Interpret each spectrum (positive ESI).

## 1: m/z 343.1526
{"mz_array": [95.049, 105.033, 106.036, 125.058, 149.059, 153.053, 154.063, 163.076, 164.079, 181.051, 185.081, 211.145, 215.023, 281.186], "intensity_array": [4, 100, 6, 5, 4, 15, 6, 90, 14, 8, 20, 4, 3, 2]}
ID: [M+H]+ of C20H22O5; best candidate, uncertain: Di(propylene glycol) dibenzoate, CC(COCC(C)OC(=O)c1ccccc1)OC(=O)c1ccccc1. Elutes at 137 s.
Candidates for C20H22O5 [M+H]+, with the chance of each: Di(propylene glycol) dibenzoate, CC(COCC(C)OC(=O)c1ccccc1)OC(=O)c1ccccc1 (59%) | 2-(2-benzoyloxypropoxy)propyl benzoate, CC(COC(=O)c1ccccc1)OCC(C)OC(=O)c1ccccc1 (11%) | 3-(3-benzoyloxypropoxy)propyl benzoate, O=C(OCCCOCCCOC(=O)c1ccccc1)c1ccccc1 (10%) | 2-(1-benzoyloxypropan-2-yloxy)propyl benzoate, CC(COC(=O)c1ccccc1)OC(C)COC(=O)c1ccccc1 (9%) | not listed (11%)
Peak assignments: 105.033 = C7H5O+ | 163.076 = C10H11O2+ | 185.081 = C9H13O4+

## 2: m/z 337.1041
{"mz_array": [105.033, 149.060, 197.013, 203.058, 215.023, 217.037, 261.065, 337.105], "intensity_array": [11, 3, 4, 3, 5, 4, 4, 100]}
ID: Likely Diethylene glycol dibenzoate, O=C(OCCOCCOC(=O)c1ccccc1)c1ccccc1 or a close isomer (C18H18O5, [M+Na]+). Elutes at 129 s.

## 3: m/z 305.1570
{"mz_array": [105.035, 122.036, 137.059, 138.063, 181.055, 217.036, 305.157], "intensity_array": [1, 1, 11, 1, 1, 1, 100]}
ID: [M+Na]+ of C12H26O7, probably Hexaethylene glycol, OCCOCCOCCOCCOCCOCCO. Another ion of the same compound would help confirm this. Elutes at 123 s.
Peak assignments: 122.036 = C7H6O2+• | 137.059 = C8H9O2+ | 305.157 = C12H26NaO7+ (precursor)

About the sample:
Sample origin: Homo sapiens
Mass spectrometer: maXis
Preparation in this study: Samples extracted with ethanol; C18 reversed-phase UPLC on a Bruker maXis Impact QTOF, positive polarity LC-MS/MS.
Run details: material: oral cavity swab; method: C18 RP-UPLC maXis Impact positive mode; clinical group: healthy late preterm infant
